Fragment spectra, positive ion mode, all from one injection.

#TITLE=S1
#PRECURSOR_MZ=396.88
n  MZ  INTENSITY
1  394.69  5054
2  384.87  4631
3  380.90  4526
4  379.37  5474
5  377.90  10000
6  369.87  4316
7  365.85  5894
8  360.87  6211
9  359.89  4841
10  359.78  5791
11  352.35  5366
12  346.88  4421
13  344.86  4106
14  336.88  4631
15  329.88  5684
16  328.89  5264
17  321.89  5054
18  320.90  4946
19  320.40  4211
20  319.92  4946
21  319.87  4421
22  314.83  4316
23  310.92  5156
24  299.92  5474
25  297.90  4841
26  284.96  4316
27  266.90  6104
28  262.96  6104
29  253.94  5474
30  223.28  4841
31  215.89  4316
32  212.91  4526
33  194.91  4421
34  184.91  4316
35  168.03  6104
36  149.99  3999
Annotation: Likely inorganic or metal-containing ion. (p = 0.65). RT 7.7 min.

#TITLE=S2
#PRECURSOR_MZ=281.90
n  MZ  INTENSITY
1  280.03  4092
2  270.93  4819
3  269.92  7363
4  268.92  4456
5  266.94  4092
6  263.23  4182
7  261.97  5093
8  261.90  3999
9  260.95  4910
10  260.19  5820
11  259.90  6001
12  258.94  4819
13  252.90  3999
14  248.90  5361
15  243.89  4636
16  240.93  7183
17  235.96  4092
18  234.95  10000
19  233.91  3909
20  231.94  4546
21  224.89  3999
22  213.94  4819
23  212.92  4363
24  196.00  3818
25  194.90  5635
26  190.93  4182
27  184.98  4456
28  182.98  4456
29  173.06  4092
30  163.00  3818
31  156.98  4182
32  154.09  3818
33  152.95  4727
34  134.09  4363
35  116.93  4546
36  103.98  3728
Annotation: Likely inorganic or metal-containing ion. (p = 0.65). RT 8.0 min.

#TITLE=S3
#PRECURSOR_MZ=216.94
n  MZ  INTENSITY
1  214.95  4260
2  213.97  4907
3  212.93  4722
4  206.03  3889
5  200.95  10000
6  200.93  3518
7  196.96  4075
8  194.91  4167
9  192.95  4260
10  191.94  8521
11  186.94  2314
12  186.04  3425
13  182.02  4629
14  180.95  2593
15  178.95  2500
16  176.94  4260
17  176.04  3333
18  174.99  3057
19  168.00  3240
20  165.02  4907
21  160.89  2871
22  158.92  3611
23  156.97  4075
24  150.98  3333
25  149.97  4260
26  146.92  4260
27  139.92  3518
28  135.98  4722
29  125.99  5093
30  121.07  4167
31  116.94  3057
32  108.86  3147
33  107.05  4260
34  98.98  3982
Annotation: Likely inorganic or metal-containing ion. (p = 0.65). RT 7.8 min.

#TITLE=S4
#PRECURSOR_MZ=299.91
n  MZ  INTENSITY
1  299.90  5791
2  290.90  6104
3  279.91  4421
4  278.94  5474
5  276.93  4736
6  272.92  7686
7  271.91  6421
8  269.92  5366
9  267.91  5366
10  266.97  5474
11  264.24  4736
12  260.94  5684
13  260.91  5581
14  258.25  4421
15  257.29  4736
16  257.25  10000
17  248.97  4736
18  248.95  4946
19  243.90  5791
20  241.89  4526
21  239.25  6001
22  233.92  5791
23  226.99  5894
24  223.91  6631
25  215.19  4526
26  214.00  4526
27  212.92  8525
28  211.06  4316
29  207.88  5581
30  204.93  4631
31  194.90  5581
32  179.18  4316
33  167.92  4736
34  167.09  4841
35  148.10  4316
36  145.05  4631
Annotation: Likely inorganic or metal-containing ion. (p = 0.65). RT 7.3 min.

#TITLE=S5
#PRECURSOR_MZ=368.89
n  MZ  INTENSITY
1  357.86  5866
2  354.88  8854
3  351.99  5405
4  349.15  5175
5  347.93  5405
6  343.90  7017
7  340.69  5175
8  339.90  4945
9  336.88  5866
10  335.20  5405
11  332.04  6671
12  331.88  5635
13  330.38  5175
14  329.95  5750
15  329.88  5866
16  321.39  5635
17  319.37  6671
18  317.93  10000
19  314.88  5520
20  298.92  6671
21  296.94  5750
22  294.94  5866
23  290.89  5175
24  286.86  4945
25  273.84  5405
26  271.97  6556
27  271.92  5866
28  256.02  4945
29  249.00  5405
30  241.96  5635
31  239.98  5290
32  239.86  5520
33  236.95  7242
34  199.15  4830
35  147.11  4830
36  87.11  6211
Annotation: Likely inorganic or metal-containing ion. (p = 0.65). RT 7.2 min.

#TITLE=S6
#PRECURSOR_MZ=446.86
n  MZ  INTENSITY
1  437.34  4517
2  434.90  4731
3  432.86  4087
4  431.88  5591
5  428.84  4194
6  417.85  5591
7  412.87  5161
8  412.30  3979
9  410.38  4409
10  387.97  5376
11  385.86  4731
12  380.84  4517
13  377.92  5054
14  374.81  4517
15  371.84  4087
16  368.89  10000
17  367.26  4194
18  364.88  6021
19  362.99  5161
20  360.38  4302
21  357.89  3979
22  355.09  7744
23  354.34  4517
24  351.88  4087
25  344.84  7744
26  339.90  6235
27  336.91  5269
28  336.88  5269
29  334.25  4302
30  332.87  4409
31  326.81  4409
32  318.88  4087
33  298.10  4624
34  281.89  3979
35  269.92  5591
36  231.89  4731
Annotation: Likely inorganic or metal-containing ion. (p = 0.65). RT 7.4 min.

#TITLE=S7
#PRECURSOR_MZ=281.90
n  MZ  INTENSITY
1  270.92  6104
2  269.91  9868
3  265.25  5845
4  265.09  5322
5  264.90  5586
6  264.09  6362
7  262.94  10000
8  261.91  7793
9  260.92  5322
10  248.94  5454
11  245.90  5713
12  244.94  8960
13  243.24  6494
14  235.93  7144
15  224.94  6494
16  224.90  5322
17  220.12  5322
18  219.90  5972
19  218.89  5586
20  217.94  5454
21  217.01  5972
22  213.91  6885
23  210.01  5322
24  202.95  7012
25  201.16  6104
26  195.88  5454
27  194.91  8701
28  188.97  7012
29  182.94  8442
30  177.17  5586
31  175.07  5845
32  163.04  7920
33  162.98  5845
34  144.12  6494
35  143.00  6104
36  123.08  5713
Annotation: Likely inorganic or metal-containing ion. (p = 0.65). RT 7.3 min.

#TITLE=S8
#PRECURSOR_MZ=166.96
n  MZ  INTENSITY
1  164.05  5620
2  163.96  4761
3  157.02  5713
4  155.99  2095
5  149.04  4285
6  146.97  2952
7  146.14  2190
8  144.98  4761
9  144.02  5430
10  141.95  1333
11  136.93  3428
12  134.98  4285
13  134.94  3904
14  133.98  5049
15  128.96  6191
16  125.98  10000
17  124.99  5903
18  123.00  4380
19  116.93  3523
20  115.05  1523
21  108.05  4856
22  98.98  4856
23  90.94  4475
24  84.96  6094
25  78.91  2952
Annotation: Likely inorganic or metal-containing ion. (p = 0.65). RT 7.1 min.

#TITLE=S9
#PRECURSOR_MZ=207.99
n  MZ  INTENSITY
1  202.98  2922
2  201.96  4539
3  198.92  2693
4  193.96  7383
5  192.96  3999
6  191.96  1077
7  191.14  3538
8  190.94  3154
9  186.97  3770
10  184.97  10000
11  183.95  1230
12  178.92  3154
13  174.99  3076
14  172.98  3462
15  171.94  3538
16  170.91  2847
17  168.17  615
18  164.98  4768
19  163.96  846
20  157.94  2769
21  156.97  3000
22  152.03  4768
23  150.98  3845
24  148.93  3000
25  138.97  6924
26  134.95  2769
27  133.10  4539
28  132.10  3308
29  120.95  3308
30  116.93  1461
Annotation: Likely inorganic or metal-containing ion. (p = 0.65). RT 7.9 min.

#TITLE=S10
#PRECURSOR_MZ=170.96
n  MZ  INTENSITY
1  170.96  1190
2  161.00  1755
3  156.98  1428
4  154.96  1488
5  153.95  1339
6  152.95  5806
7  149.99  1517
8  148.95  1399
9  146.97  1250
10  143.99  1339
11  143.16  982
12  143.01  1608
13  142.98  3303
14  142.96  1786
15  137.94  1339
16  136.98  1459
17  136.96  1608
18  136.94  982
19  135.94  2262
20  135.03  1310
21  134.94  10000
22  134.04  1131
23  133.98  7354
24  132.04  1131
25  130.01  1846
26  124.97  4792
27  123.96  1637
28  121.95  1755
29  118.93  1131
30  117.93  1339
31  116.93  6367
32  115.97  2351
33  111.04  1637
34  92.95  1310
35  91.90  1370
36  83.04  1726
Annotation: Likely inorganic or metal-containing ion. (p = 0.65). RT 7.4 min.

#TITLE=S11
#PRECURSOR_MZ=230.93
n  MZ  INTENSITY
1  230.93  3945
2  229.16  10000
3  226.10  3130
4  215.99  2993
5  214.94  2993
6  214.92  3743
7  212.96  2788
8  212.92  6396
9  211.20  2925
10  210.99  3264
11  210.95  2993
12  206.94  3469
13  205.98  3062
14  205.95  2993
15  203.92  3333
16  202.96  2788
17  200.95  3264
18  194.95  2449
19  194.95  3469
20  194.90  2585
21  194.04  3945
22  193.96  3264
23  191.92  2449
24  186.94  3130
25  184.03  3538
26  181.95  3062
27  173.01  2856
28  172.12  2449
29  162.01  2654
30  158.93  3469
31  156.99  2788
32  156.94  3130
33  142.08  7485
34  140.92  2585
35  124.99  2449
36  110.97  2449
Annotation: Likely inorganic or metal-containing ion. (p = 0.65). RT 7.1 min.

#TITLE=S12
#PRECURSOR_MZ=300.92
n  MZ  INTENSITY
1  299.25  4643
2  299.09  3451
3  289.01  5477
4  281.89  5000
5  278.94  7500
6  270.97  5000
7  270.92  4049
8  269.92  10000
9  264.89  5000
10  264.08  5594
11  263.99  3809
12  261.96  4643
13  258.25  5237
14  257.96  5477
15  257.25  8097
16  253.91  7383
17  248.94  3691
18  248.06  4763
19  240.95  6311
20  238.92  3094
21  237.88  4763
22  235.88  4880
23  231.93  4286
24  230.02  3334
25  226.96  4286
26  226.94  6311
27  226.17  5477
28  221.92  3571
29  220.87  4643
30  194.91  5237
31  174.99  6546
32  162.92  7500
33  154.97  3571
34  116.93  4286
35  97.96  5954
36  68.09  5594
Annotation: Likely inorganic or metal-containing ion. (p = 0.65). RT 7.1 min.

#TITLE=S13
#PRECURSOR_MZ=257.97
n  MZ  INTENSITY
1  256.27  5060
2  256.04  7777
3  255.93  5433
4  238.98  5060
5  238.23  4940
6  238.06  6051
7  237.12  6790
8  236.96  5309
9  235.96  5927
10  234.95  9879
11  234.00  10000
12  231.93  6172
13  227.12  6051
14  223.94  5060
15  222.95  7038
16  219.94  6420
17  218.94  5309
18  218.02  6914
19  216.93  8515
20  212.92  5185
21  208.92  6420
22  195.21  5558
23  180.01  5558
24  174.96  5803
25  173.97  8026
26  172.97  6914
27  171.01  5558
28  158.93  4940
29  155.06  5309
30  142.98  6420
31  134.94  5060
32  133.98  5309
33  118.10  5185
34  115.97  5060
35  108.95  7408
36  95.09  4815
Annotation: Likely inorganic or metal-containing ion. (p = 0.65). RT 7.2 min.

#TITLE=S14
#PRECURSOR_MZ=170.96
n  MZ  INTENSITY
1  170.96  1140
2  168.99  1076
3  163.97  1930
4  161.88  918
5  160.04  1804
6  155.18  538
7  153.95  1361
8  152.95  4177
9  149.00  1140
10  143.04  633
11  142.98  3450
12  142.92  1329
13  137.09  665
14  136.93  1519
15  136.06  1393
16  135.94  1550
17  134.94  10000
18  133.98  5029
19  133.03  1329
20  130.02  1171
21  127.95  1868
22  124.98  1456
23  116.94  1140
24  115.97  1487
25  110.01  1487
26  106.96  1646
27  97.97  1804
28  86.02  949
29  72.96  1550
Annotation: Likely inorganic or metal-containing ion. (p = 0.65). RT 8.1 min.

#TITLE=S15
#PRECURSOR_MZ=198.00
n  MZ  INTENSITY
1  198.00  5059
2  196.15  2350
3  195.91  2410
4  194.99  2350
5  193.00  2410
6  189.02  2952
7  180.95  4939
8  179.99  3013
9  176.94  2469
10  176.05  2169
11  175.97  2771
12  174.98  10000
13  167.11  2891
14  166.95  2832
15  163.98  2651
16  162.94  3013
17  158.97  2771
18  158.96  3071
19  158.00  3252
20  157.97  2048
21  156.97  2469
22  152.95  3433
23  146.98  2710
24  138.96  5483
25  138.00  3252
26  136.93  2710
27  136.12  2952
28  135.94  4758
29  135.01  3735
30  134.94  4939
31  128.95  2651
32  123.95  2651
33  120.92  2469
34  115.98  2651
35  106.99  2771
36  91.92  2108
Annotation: Likely inorganic or metal-containing ion. (p = 0.65). RT 7.4 min.

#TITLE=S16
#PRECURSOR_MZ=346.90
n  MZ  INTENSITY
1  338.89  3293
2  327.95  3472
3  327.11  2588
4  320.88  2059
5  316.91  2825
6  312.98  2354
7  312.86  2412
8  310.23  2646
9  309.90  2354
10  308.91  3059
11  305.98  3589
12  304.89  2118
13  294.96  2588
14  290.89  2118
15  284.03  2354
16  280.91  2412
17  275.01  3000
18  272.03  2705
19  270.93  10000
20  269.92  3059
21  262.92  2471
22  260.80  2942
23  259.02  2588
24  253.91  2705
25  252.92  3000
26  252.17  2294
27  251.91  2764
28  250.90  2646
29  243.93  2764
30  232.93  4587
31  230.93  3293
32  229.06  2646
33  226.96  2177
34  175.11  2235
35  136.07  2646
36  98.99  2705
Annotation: Likely inorganic or metal-containing ion. (p = 0.65). RT 7.5 min.

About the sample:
MS platform: maXis
This injection: run type: medium control; dose: 8 mg per 100 uL; material: plant feed
Study: Autism MIA mouse model 20140808
